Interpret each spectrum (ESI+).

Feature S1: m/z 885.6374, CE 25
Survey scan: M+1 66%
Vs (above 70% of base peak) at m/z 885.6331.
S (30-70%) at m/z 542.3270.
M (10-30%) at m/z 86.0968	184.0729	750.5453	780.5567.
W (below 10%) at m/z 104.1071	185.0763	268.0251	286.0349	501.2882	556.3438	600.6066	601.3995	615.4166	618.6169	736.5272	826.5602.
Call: Small ions: 104.1071 C5H14NO+, 86.0968 C5H12N+. Commonly read as 104.1071 (choline), though other structures fit. Eluted at 13.4 min.

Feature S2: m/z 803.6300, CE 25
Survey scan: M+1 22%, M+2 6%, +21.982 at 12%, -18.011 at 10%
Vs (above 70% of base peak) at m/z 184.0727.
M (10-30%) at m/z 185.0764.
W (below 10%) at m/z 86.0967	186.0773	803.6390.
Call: Likely the lipid PC 37:1 (C45H88NO8P, [M+H]+). The selected precursor is its M+1 isotope peak. Eluted at 12.4 min.

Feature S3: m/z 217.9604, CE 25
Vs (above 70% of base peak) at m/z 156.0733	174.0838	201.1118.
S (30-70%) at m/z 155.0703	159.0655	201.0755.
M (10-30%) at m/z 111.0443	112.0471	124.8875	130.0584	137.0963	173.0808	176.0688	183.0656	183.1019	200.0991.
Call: Not annotated. Eluted at 12.7 min.

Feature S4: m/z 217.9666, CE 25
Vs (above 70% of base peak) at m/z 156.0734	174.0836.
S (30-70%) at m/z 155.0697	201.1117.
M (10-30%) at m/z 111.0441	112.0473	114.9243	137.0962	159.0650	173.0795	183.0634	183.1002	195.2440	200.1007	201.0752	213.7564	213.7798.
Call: No annotation. Eluted at 11.7 min.

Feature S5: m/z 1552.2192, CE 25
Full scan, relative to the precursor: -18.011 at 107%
Vs (above 70% of base peak) at m/z 184.0729 [C5H15NO4P+].
M (10-30%) at m/z 185.0765.
W (below 10%) at m/z 86.0968	186.0774	762.6003	763.6028	764.6052	788.6145	789.6180	790.6215	1552.2162 [C86H173N2O16P2+ (precursor)].
Call: [2M+H]+ of PC 35:0, C43H86NO8P. This ion alone may not settle the call. Eluted at 11.7 min.

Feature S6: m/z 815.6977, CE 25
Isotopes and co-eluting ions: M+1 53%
Vs (above 70% of base peak) at m/z 184.0729 [C5H15NO4P+].
W (below 10%) at m/z 86.0967.
Call: C47H96N2O6P+; most likely C47H95N2O6P as [M+H]+. No structure assigned. Eluted at 13.1 min.

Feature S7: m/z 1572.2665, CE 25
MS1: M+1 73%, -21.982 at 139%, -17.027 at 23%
Vs (above 70% of base peak) at m/z 184.0728 [C5H15NO4P+].
M (10-30%) at m/z 774.6361	797.6205	798.6307.
W (below 10%) at m/z 86.0967 [C5H12N+]	146.9814	198.0884	737.5434	738.5472	739.5519	796.6170	1572.2593 [C90H177N2O14P2+ (precursor)].
Call: Ion formula probably C90H177N2O14P2+. Eluted at 12.5 min.

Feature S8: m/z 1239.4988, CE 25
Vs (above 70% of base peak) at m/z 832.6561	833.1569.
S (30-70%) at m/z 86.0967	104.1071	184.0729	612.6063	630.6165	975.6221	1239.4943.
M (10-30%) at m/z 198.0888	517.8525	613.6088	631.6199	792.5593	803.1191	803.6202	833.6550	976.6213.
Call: Small ions: 104.1071 C5H14NO+, 86.0967 C5H12N+. Commonly read as 104.1071 (choline), though other structures fit. Eluted at 12.8 min.

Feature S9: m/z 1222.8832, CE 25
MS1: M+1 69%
Vs (above 70% of base peak) at m/z 204.0862 [C8H14NO5+]	264.2679 [C18H34N+]	632.6324.
S (30-70%) at m/z 186.0757 [C8H12NO4+].
M (10-30%) at m/z 126.0548 [C6H8NO2+]	282.2782	366.1383	614.6227	821.6574	956.7357 [C49H102N3O14+]	1159.8165 [C62H115N2O17+].
W (below 10%) at m/z 86.0968 [C5H12N+]	138.0547 [C7H8NO2+]	144.0654 [C6H10NO3+]	184.0730	252.2687 [C17H34N+]	764.5938	822.1575.
Call: Tentatively CCCCCCCCCCCCCC=CC(O)C(COC1OC(CO)C(OC2OC(CO)C(O)C(OC3OC(CO)C(O)C(O)C3NC(C)=O)C2O)C(O)C1O)NC(=O)CCCCCCCCCCCCCCCCCCCCCCCCC or a related isomer (C64H120N2O18, [M+NH4]+). Eluted at 13.3 min.

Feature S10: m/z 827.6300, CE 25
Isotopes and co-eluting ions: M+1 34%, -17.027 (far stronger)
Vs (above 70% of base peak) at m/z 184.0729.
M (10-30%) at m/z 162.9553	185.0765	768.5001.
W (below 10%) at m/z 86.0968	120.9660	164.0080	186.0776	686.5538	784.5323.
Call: Ion formula probably C47H89NO8P+. Eluted at 11.9 min.

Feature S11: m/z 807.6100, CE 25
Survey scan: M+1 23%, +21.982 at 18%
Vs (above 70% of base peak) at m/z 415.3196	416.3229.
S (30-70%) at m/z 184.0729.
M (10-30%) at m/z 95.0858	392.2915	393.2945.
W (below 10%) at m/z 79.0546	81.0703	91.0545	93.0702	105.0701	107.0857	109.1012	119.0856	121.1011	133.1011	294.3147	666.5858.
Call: Composition C47H85NO7P+; not identified further. Class: Glycerophospholipids. The selected precursor is its M+1 isotope peak. Eluted at 12.4 min.

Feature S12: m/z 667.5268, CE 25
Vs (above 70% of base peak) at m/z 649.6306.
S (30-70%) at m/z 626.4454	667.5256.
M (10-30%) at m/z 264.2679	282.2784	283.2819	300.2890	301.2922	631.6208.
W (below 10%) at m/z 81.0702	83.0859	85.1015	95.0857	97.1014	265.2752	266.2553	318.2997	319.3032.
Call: Ion formula probably C41H72NaO5+. This ion alone may not settle the call. Much of the strong signal is not assigned to this ion. The spectrum may be mixed. Eluted at 12.6 min.

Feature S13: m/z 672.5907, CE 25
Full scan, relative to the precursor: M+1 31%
Vs (above 70% of base peak) at m/z 672.5897 [C43H78NO4+ (precursor)].
W (below 10%) at m/z 85.1013 [C6H13+]	87.9095	89.0600	95.0858 [C7H11+]	109.1011 [C8H13+]	122.0276	133.0864	264.2695 [C18H34N+]	313.2443	435.9539	661.2990.
Call: Ion formula probably C43H78NO4+. This ion alone may not settle the call. Eluted at 12.4 min.

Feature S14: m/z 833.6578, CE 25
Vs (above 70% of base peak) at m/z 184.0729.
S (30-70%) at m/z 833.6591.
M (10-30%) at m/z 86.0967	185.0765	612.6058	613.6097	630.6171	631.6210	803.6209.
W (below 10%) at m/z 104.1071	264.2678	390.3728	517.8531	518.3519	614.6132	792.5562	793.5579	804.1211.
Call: Small ions: 104.1071 C5H14NO+, 86.0967 C5H12N+. Eluted at 12.8 min.

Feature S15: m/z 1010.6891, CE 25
Vs (above 70% of base peak) at m/z 1010.6882 [C54H101KNO13+ (precursor)].
W (below 10%) at m/z 184.0737 [C7H15KNO2+]	213.7899	213.8122	261.0278 [C12H7NO6+•]	279.0378 [C12H9NO7+•]	301.8479	302.0551 [C14H15KO5+•]	321.0497	490.3554	567.1763	652.4128.
Call: Likely the lipid Hex2Cer 42:2;O2 (C54H101NO13, [M+K]+). This ion alone may not settle the call. Eluted at 12.7 min.

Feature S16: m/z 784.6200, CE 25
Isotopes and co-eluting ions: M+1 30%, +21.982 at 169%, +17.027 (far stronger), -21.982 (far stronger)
Vs (above 70% of base peak) at m/z 184.0729.
S (30-70%) at m/z 725.5444 [C40H79NaO7P+]	784.6147 [C43H88NNaO7P+ (precursor)].
M (10-30%) at m/z 86.0968 [C5H12N+]	146.9814 [C2H5NaO4P+]	579.5709 [C38H75O3+].
W (below 10%) at m/z 85.1015 [C6H13+]	264.2682	601.5569 [C40H73O3+].
Call: Ion formula probably C43H88NNaO7P+. This ion alone may not settle the call. Eluted at 12.7 min.

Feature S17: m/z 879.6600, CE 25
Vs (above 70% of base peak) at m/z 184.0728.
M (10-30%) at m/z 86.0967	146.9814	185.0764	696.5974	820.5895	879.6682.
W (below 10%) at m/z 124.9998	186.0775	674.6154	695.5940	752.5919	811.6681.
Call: Small ions: 86.0967 C5H12N+. The spectrum may be mixed. Eluted at 13.3 min.

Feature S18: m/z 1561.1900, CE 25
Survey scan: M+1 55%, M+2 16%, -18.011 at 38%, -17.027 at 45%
Vs (above 70% of base peak) at m/z 184.0728 [C5H15NO4P+].
M (10-30%) at m/z 814.6307	815.6332.
W (below 10%) at m/z 86.0967	185.0764.
Call: Ion formula probably C86H168N3O16P2+. Eluted at 12.1 min.

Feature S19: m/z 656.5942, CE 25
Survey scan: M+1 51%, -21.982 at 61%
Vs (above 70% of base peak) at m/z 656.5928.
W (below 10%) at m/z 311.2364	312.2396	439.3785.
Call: Composition C41H79NNaO3+; not identified further. This ion alone may not settle the call. Eluted at 13.5 min.

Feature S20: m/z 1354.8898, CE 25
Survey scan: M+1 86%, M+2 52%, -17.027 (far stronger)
Vs (above 70% of base peak) at m/z 264.2679 [C18H34N+]	630.6171.
S (30-70%) at m/z 204.0861 [C8H14NO5+].
M (10-30%) at m/z 126.0543 [C6H8NO2+]	186.0754 [C8H12NO4+]	213.7486	282.2781	612.6070	954.7207 [C49H100N3O14+]	1116.7640 [C56H110NO20+].
W (below 10%) at m/z 144.0655 [C6H10NO3+]	252.2698	301.8539	366.1401 [C14H24NO10+]	600.6078	614.6247	792.6716	1319.8442.
Call: Tentatively GA1 d18:1/24:1, CCCCCCCCC=CCCCCCCCCCCCCCC(=O)NC(COC1OC(CO)C(OC2OC(CO)C(OC3OC(CO)C(O)C(OC4OC(CO)C(O)C(O)C4O)C3NC(C)=O)C(O)C2O)C(O)C1O)C(O)C=CCCCCCCCCCCCCC or a related isomer (C68H124N2O23, [M+NH4]+). Class: Sphingolipids. Eluted at 12.1 min.

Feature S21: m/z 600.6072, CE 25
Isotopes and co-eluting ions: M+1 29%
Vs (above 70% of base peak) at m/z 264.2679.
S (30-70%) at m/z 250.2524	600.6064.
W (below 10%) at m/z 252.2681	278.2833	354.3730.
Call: Tentative formulas, best first: C41H78NO+ (76% of fragment height). Under C41H78NO+: assigned ions: 264.2679 C18H34N+, 252.2681 C17H34N+, 250.2524 C17H32N+. Eluted at 13.3 min.

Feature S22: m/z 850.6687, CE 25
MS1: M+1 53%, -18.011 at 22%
Vs (above 70% of base peak) at m/z 184.0728 [C5H15NO4P+].
W (below 10%) at m/z 86.0968	850.6722 [C50H93NO7P+ (precursor)].
Call: Likely the lipid PC O-42:5 (C50H92NO7P, [M+H]+). Eluted at 12.9 min.

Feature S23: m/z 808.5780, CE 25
Vs (above 70% of base peak) at m/z 184.0729	749.5366.
S (30-70%) at m/z 86.0967 [C5H12N+]	146.9814 [C2H5NaO4P+]	262.2524 [C18H32N+]	264.2679 [C18H34N+]	625.5129.
M (10-30%) at m/z 603.5421	628.6025	790.6565.
W (below 10%) at m/z 85.1015 [C6H13+]	95.0859	185.0764	250.2527	252.2683 [C17H34N+]	280.2618	282.2791 [C18H36NO+]	610.5897 [C40H77NNaO+].
Call: Ion formula probably C44H84NNaO8P+. This ion alone may not settle the call. The spectrum may be mixed. Eluted at 12.3 min.

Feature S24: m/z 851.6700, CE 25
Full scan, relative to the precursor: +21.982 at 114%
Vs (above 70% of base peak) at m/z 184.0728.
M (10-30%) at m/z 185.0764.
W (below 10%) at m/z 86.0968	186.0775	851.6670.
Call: Likely the lipid PC O-42:5 (C50H92NO7P, [M+H]+). The selected precursor is its M+1 isotope peak. Eluted at 12.0 min.

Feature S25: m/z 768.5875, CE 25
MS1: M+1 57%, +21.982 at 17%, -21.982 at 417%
Vs (above 70% of base peak) at m/z 184.0729 [C5H15NO4P+].
S (30-70%) at m/z 377.3040 [C24H41O3+]	709.5119.
M (10-30%) at m/z 86.0968 [C5H12N+]	146.9814	179.9835	391.3193	392.2913 [C20H43NO4P+]	486.2643	627.5322	725.4874.
W (below 10%) at m/z 197.9832	321.2094	339.2199	363.2884 [C23H39O3+]	378.2752	504.2760	563.5394 [C37H71O3+].
Call: Ion formula probably C44H83NO7P+. This spectrum alone may not be enough to confirm it. Eluted at 12.6 min.

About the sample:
Source: Homo sapiens
MS platform: ABI Sciex 6600 TripleTOF
Study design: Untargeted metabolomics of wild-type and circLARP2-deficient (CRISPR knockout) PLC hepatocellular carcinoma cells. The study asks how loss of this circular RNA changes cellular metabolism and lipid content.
Material: Cultured cells
Strain: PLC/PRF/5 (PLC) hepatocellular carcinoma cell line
Genotype: circLARP2 knockout
Sample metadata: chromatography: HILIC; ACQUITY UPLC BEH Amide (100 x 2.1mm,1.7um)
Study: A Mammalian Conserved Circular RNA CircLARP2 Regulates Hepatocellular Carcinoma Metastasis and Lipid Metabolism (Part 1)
